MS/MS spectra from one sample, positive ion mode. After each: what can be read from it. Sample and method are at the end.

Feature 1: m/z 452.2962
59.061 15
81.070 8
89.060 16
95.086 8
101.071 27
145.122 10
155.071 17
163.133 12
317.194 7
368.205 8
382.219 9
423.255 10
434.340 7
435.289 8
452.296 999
Low-mass fragments fit 163.133 C8H19O3+, 101.071 C4H9N2O+, 95.086 C7H11+, 89.060 C4H9O2+, 81.070 C6H9+, 59.061 C2H7N2+. Possible markers: 89.060 (polyethylene glycol unit). Elutes at 4.5 min.

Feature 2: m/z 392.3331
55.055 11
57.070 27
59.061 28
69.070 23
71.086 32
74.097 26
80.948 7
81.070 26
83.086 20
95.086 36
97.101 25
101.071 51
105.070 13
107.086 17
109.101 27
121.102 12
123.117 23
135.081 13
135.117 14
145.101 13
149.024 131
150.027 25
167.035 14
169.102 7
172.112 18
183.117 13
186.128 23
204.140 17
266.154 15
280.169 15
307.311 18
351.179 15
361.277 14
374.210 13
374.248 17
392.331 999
Low-mass fragments fit 172.112 C12H14N+, 169.102 C13H13+, 145.101 C11H13+, 135.117 C10H15+, 123.117 C9H15+, 121.102 C9H13+, 109.101 C8H13+, 107.086 C8H11+, 105.070 C8H9+, 101.071 C4H9N2O+, 97.101 C7H13+, 95.086 C7H11+, 83.086 C6H11+, 81.070 C6H9+, 74.097 C4H12N+, 71.086 C5H11+, 69.070 C5H9+, 59.061 C2H7N2+, 57.070 C4H9+, 55.055 C4H7+. Elutes at 4.5 min.

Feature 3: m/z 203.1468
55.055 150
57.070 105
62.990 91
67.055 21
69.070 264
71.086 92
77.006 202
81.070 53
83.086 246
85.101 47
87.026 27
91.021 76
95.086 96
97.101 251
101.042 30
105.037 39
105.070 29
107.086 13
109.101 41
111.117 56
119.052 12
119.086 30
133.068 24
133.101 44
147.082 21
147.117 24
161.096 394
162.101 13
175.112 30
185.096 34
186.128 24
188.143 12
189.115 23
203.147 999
Ion C11H23OS+, likely [M+H]+ of C11H22OS; structure open. Elutes at 4.5 min.
Annotated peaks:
- 203.147 precursor
- 133.068 C6H13OS+ loss of C5H10
- 111.117 C8H15+ loss of C3H8OS
- 109.101 C8H13+ loss of C3H10OS
- 105.037 C4H9OS+ loss of C7H14
- 101.042 C5H9S+ loss of C6H14O
- 97.101 C7H13+ loss of C4H10OS
- 95.086 C7H11+ loss of C4H12OS
- 91.021 C3H7OS+ loss of C8H16
- 87.026 C4H7S+ loss of C7H16O
- 85.101 C6H13+ loss of C5H10OS
- 83.086 C6H11+ loss of C5H12OS
- 81.070 C6H9+ loss of C5H14OS
- 77.006 C2H5OS+ loss of C9H18
- 71.086 C5H11+ loss of C6H12OS
- 69.070 C5H9+ loss of C6H14OS
- 67.055 C5H7+ loss of C6H16OS
- 62.990 CH3OS+ loss of C10H20
- 57.070 C4H9+ loss of C7H14OS
- 55.055 C4H7+ loss of C7H16OS

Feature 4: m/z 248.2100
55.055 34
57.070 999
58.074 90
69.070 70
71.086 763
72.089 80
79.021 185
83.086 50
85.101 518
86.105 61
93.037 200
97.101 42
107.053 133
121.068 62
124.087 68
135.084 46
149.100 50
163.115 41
Low-mass fragments fit 85.101 C6H13+, 71.086 C5H11+, 69.070 C5H9+, 57.070 C4H9+. Elutes at 4.5 min.

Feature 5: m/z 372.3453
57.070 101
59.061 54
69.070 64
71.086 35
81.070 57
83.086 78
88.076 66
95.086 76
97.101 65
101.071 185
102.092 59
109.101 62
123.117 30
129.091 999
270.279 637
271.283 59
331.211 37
Tentative composition C22H46NO3+. Elutes at 4.5 min.
Annotated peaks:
- 270.279 C17H36NO+ loss of C5H10O2
- 129.091 C7H13O2+
- 109.101 C8H13+
- 102.092 C5H12NO+
- 97.101 C7H13+
- 95.086 C7H11+
- 88.076 C4H10NO+
- 83.086 C6H11+
- 81.070 C6H9+
- 69.070 C5H9+
- 57.070 C4H9+

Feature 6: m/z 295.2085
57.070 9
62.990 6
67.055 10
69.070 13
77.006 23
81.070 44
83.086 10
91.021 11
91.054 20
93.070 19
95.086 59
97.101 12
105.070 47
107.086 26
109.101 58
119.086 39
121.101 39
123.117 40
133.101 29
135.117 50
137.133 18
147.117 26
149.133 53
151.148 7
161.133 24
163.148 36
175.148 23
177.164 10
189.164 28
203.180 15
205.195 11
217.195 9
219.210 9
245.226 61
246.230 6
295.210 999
Formula candidates: C18H31OS+ 0.27. Low-mass fragments fit 163.148 C12H19+, 161.133 C12H17+, 151.148 C11H19+, 149.133 C11H17+, 147.117 C11H15+, 137.133 C10H17+, 135.117 C10H15+, 133.101 C10H13+, 123.117 C9H15+, 121.101 C9H13+, 119.086 C9H11+, 109.101 C8H13+, 107.086 C8H11+, 105.070 C8H9+, 97.101 C7H13+, 95.086 C7H11+, 93.070 C7H9+, 91.054 C7H7+, 83.086 C6H11+, 81.070 C6H9+, 69.070 C5H9+, 67.055 C5H7+, 57.070 C4H9+. Possible markers: 91.054 (benzyl or tropylium). Elutes at 4.5 min.

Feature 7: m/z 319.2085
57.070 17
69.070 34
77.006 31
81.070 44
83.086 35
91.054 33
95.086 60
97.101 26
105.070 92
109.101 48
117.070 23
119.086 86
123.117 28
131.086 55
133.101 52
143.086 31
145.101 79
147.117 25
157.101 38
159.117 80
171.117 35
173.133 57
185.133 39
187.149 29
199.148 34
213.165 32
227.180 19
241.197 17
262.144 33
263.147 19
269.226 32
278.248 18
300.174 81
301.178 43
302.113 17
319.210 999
Precursor loses C4H8 to 263.147. Low-mass fragments fit 173.133 C13H17+, 171.117 C13H15+, 159.117 C12H15+, 157.101 C12H13+, 147.117 C11H15+, 145.101 C11H13+, 143.086 C11H11+, 133.101 C10H13+, 131.086 C10H11+, 123.117 C9H15+, 119.086 C9H11+, 117.070 C9H9+, 109.101 C8H13+, 105.070 C8H9+, 97.101 C7H13+, 95.086 C7H11+, 91.054 C7H7+, 83.086 C6H11+, 81.070 C6H9+, 69.070 C5H9+, 57.070 C4H9+. Possible markers: 91.054 (benzyl or tropylium). Elutes at 4.5 min.

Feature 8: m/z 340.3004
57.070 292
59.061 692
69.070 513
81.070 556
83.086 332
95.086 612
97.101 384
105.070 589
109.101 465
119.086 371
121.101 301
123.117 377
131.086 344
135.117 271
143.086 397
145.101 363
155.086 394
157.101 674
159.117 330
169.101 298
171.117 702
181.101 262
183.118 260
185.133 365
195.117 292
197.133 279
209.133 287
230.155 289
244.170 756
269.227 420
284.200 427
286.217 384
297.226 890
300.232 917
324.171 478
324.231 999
Low-mass fragments fit 171.117 C13H15+, 169.101 C13H13+, 159.117 C12H15+, 157.101 C12H13+, 155.086 C12H11+, 145.101 C11H13+, 143.086 C11H11+, 135.117 C10H15+, 131.086 C10H11+, 123.117 C9H15+, 121.101 C9H13+, 119.086 C9H11+, 109.101 C8H13+, 105.070 C8H9+, 97.101 C7H13+, 95.086 C7H11+, 83.086 C6H11+, 81.070 C6H9+, 69.070 C5H9+, 59.061 C2H7N2+, 57.070 C4H9+. Elutes at 4.5 min.

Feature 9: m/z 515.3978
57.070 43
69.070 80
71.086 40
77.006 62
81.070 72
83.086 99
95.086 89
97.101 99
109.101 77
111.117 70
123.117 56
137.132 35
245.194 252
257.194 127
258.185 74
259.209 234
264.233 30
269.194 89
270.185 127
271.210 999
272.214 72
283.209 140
Low-mass fragments fit 123.117 C9H15+, 111.117 C8H15+, 109.101 C8H13+, 97.101 C7H13+, 95.086 C7H11+, 83.086 C6H11+, 81.070 C6H9+, 69.070 C5H9+. Elutes at 4.4 min.

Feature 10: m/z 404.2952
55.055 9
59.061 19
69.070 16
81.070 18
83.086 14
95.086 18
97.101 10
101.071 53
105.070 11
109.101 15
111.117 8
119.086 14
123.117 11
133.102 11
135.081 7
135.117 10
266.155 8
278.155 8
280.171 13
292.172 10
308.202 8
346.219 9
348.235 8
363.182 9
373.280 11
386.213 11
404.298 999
Precursor loses C4H8 to 348.235. Low-mass fragments fit 135.117 C10H15+, 133.102 C10H13+, 123.117 C9H15+, 119.086 C9H11+, 111.117 C8H15+, 109.101 C8H13+, 105.070 C8H9+, 101.071 C4H9N2O+, 97.101 C7H13+, 95.086 C7H11+, 83.086 C6H11+, 81.070 C6H9+, 69.070 C5H9+, 59.061 C2H7N2+, 55.055 C4H7+. Elutes at 4.5 min.

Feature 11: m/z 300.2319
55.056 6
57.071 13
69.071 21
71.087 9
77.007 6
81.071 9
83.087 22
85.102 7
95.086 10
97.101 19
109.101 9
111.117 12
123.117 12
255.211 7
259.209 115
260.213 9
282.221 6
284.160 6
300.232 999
Tentative composition C20H30NO+. This ion alone may not settle the call. Elutes at 4.5 min.

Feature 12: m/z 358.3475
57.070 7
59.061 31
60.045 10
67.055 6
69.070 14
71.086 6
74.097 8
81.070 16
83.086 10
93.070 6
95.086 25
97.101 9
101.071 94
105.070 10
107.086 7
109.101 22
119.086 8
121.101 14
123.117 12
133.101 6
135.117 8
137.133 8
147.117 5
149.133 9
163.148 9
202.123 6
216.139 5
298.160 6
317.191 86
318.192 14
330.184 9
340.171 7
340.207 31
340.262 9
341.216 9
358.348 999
Low-mass fragments fit 163.148 C12H19+, 149.133 C11H17+, 147.117 C11H15+, 137.133 C10H17+, 135.117 C10H15+, 133.101 C10H13+, 123.117 C9H15+, 121.101 C9H13+, 119.086 C9H11+, 109.101 C8H13+, 107.086 C8H11+, 105.070 C8H9+, 101.071 C4H9N2O+, 97.101 C7H13+, 95.086 C7H11+, 93.070 C7H9+, 83.086 C6H11+, 81.070 C6H9+, 74.097 C4H12N+, 71.086 C5H11+, 69.070 C5H9+, 67.055 C5H7+, 60.045 C2H6NO+, 59.061 C2H7N2+, 57.070 C4H9+. Elutes at 4.5 min.

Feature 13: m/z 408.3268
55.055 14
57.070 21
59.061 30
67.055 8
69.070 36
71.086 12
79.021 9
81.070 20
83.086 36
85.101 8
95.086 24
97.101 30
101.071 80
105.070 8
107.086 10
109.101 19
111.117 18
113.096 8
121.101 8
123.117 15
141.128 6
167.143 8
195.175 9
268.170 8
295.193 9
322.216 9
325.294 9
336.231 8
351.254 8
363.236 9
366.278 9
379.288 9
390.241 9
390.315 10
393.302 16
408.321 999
Precursor loses H2O to 390.315. Low-mass fragments fit 141.128 C9H17O+, 123.117 C9H15+, 121.101 C9H13+, 111.117 C8H15+, 109.101 C8H13+, 107.086 C8H11+, 105.070 C8H9+, 101.071 C4H9N2O+, 97.101 C7H13+, 95.086 C7H11+, 85.101 C6H13+, 83.086 C6H11+, 81.070 C6H9+, 71.086 C5H11+, 69.070 C5H9+, 67.055 C5H7+, 59.061 C2H7N2+, 57.070 C4H9+, 55.055 C4H7+. Elutes at 4.5 min.

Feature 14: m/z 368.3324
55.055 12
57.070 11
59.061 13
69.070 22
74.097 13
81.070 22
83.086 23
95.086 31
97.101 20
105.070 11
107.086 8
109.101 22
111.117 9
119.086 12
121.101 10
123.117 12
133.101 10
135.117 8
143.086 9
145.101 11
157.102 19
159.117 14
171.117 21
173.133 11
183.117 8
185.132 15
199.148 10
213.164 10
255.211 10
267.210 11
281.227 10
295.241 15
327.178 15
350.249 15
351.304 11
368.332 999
Formula candidates: C26H42N+ 0.73. If right, neutral C26H41N, [M+H]+. If C26H42N+: peaks explained: 351.304 C26H39+, 295.241 C22H31+, 281.227 C21H29+, 267.210 C20H27+, 255.211 C19H27+, 213.164 C16H21+, 199.148 C15H19+, 185.132 C14H17+, 183.117 C14H15+, 173.133 C13H17+, 171.117 C13H15+, 159.117 C12H15+, 157.102 C12H13+, 145.101 C11H13+, 143.086 C11H11+, 135.117 C10H15+, 133.101 C10H13+, 123.117 C9H15+, 121.101 C9H13+, 119.086 C9H11+, 111.117 C8H15+, 109.101 C8H13+, 107.086 C8H11+, 105.070 C8H9+, 97.101 C7H13+, 95.086 C7H11+, 83.086 C6H11+, 81.070 C6H9+, 74.097 C4H12N+, 69.070 C5H9+, 57.070 C4H9+, 55.055 C4H7+. Elutes at 4.5 min.

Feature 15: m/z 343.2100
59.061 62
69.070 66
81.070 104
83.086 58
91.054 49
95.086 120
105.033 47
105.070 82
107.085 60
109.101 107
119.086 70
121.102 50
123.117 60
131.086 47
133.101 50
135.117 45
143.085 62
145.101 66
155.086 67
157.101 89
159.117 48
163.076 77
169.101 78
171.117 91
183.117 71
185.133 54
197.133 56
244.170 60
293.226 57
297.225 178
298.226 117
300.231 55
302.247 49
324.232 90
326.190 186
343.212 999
Tentative composition C18H31O6+. This spectrum alone may not be enough to confirm it. Elutes at 4.5 min.
Annotated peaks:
- 343.212 precursor
- 197.133 C15H17+ loss of C3H14O6
- 185.133 C14H17+ loss of C4H14O6
- 183.117 C14H15+ loss of C4H16O6
- 171.117 C13H15+ loss of C5H16O6
- 169.101 C13H13+ loss of C5H18O6
- 163.076 C10H11O2+ loss of C8H20O4
- 159.117 C12H15+ loss of C6H16O6
- 157.101 C12H13+ loss of C6H18O6
- 155.086 C12H11+ loss of C6H20O6
- 145.101 C11H13+ loss of C7H18O6
- 143.085 C11H11+
- 135.117 C10H15+
- 133.101 C10H13+
- 131.086 C10H11+
- 123.117 C9H15+
- 121.102 C9H13+
- 119.086 C9H11+
- 109.101 C8H13+
- 107.085 C8H11+
- 105.070 C8H9+
- 105.033 C7H5O+
- 95.086 C7H11+
- 91.054 C7H7+
- 83.086 C6H11+
- 81.070 C6H9+
- 69.070 C5H9+

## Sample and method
Source given for the study: environmental samples
Mass spectrometer: Q Exactive
Preparation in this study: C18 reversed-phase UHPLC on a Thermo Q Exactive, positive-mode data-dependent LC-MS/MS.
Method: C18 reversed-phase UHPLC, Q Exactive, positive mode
Study: EMP 500 Metabolomics
